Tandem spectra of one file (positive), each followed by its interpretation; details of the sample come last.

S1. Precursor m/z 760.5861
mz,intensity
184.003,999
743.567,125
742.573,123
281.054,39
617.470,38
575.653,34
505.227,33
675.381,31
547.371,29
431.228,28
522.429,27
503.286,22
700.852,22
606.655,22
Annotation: The ion is C42H83NO8P+. Eluted at 1898 s.

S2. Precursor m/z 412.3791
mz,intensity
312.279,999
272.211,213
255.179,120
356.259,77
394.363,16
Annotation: The ion is C25H50NO3+. A better scan would help confirm this. Eluted at 1906 s.

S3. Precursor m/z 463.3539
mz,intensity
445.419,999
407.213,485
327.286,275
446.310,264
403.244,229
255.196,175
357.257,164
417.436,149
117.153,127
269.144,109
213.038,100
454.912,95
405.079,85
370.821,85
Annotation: Best ion formula, uncertain: C27H47N2O4+. A better scan would help confirm this. Much of the strong signal is not assigned to this ion. Eluted at 1907 s.

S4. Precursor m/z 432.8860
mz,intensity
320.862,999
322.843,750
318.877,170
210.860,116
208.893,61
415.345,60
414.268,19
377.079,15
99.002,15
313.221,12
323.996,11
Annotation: Reads as inorganic or metal-containing ion. A better scan would help confirm this. Confidence 0.78. Eluted at 1909 s.

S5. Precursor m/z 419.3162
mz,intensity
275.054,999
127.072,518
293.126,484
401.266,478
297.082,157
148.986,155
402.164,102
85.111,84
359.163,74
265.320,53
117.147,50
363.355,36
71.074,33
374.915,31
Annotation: The ion is C26H43O4+. A better scan would help confirm this. Much of the strong signal is not assigned to this ion. Eluted at 1913 s.

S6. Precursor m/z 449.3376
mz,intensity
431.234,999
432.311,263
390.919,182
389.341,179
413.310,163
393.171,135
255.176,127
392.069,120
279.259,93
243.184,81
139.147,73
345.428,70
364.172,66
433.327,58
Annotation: Best ion formula, uncertain: C26H45N2O4+. Eluted at 1915 s.

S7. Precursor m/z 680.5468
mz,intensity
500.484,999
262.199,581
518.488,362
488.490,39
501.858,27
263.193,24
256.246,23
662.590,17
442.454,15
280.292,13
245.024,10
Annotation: Ion C40H74NO7+, likely [M+H-H2O]+ of C40H75NO8; structure open. A better scan would help confirm this. Confidence 0.92. Eluted at 1918 s.

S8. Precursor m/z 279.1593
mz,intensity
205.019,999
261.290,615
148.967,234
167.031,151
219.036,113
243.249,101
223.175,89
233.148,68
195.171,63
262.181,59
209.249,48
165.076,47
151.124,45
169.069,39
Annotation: The ion is C16H23O4+. A better scan would help confirm this. Much of the strong signal is not assigned to this ion. Eluted at 1920 s.

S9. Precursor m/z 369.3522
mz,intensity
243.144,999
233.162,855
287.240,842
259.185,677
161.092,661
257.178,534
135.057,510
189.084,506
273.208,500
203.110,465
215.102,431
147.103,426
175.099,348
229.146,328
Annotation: The ion is C27H45+. A better scan would help confirm this. Much of the strong signal is not assigned to this ion. Eluted at 1922 s.

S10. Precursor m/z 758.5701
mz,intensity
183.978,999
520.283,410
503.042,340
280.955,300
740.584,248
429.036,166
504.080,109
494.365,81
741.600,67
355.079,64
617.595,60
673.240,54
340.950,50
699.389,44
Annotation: Best ion formula, uncertain: C42H81NO8P+. A better scan would help confirm this. Much of the strong signal is not assigned to this ion. Eluted at 1928 s.

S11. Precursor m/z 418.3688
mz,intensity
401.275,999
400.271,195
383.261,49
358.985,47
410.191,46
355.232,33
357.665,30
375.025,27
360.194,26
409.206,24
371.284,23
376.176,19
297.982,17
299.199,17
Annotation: Best ion formula, uncertain: C27H48NO2+. Much of the strong signal is not assigned to this ion. Eluted at 1930 s.

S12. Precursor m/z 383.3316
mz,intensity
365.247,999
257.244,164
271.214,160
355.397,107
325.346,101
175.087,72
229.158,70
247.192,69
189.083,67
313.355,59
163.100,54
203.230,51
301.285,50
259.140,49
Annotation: The ion is C27H43O+. A better scan would help confirm this. Much of the strong signal is not assigned to this ion. Eluted at 1933 s.

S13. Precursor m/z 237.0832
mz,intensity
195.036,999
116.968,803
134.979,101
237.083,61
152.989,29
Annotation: Likely calcium adduct ion: CaC8H21O3S+. Confidence 0.93. Eluted at 1938 s.

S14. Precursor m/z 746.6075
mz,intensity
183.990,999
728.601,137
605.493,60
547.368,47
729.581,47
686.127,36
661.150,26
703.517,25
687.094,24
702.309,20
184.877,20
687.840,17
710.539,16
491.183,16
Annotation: Best ion formula, uncertain: C42H85NO7P+. A better scan would help confirm this. Much of the strong signal is not assigned to this ion. Eluted at 1941 s.

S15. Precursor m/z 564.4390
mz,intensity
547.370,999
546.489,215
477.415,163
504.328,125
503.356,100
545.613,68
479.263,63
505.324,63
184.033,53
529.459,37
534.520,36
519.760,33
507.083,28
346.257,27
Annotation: The ion is C30H63NO6P+. A better scan would help confirm this. Much of the strong signal is not assigned to this ion. Eluted at 1943 s.

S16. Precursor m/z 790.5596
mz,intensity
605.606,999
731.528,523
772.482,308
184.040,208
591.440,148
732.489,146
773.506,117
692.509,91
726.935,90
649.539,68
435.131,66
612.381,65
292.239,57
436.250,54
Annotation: Best ion formula, uncertain: C42H81NO10P+. Confidence 0.55. Eluted at 1948 s.

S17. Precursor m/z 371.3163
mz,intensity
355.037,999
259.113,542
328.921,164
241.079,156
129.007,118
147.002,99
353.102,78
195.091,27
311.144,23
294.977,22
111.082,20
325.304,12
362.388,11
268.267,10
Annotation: The ion is C22H43O4+. A better scan would help confirm this. Much of the strong signal is not assigned to this ion. Eluted at 1950 s.

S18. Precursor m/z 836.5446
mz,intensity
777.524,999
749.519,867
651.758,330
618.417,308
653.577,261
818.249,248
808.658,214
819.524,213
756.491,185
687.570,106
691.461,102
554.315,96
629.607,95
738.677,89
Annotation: Best ion formula, uncertain: C46H79NO10P+. A better scan would help confirm this. Eluted at 1951 s.

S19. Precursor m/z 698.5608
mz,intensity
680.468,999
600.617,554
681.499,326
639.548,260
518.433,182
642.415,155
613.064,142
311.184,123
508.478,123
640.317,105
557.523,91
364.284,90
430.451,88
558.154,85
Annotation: Best ion formula, uncertain: C40H76NO8+. A better scan would help confirm this. Much of the strong signal is not assigned to this ion. Eluted at 1956 s.

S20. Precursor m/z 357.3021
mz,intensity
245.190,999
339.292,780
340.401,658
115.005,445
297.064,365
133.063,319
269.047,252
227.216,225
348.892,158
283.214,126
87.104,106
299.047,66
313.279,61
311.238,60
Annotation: Best ion formula, uncertain: C21H41O4+. A better scan would help confirm this. Much of the strong signal is not assigned to this ion. Eluted at 1959 s.

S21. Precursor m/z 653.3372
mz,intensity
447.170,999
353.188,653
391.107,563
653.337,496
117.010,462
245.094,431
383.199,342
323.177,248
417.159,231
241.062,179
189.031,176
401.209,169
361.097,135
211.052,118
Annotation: Best ion formula, uncertain: C34H55O8P2+. Confidence 0.57. Eluted at 1962 s.

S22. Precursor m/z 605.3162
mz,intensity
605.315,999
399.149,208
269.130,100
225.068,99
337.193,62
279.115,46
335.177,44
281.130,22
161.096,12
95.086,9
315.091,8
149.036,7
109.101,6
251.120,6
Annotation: Ion C33H51O6P2+, likely [M+H]+ of C33H50O6P2; structure open. Likely class: Benzene and substituted derivatives. Confidence 0.77. Eluted at 1967 s.
Candidates for C33H50O6P2 [M+H]+, with the chance of each: Bis (2,4-di-tert-butylphenyl) pentaerythritol diphosphite, CC(C)(C)c1ccc(OP2OCC3(CO2)COP(Oc2ccc(C(C)(C)C)cc2C(C)(C)C)OC3)c(C(C)(C)C)c1 30%; CC(C)Cc1ccc(OP2OCC3(CO2)COP(Oc2ccc(C(C)(C)C)cc2C(C)(C)C)OC3)c(C(C)(C)C)c1 4%; other 66%

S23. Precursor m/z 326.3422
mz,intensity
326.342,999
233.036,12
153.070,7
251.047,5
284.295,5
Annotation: Best ion formula, uncertain: C21H44NO+. Eluted at 1969 s.

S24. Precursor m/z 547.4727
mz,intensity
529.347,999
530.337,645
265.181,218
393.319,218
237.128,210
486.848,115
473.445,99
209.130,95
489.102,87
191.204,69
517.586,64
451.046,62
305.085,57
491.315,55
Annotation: The ion is C35H63O4+. A better scan would help confirm this. Eluted at 1975 s.

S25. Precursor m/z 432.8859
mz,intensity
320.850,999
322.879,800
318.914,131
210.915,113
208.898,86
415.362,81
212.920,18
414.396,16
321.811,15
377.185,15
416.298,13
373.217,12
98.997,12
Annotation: Reads as inorganic or metal-containing ion. A better scan would help confirm this. Confidence 0.78. Eluted at 1977 s.

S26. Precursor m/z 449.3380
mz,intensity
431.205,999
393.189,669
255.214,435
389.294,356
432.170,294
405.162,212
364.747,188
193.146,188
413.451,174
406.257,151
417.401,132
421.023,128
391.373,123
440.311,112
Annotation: Best ion formula, uncertain: C26H45N2O4+. A better scan would help confirm this. Much of the strong signal is not assigned to this ion. Eluted at 1985 s.

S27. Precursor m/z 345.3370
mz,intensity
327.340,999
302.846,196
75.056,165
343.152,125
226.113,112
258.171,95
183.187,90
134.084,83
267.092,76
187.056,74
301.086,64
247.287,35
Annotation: Best ion formula, uncertain: C21H45O3+. Much of the strong signal is not assigned to this ion. Eluted at 1993 s.

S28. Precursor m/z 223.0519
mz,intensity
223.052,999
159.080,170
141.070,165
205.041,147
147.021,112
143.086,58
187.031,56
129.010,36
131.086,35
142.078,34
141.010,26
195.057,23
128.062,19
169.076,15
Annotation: Best ion formula, uncertain: C12H12ClO2+. This spectrum alone may not be enough to confirm it. Confidence 0.77. Eluted at 2011 s.

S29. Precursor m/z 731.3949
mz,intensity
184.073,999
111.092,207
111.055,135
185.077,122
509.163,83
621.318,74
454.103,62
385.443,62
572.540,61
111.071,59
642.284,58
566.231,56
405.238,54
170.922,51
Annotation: Low-mass fragments fit 111.092 C6H11N2+, 111.055 C5H7N2O+. Eluted at 2017 s.

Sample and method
Source: Homo sapiens
Mass spectrometer: LTQ Orbitrap Velos
Preparation in this study: MPLEx chloroform/methanol extraction of cell monolayers; lipid (organic) phase analysed by LC-MS/MS on an LTQ Orbitrap Velos, positive mode, C18 (HSST3) column.
Method: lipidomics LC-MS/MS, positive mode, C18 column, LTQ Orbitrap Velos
Time: 24 h
Material: cultured lung cells, lipid extract
Strain: Calu-3
Extract: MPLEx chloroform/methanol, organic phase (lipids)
Treatment: mock infection
Title: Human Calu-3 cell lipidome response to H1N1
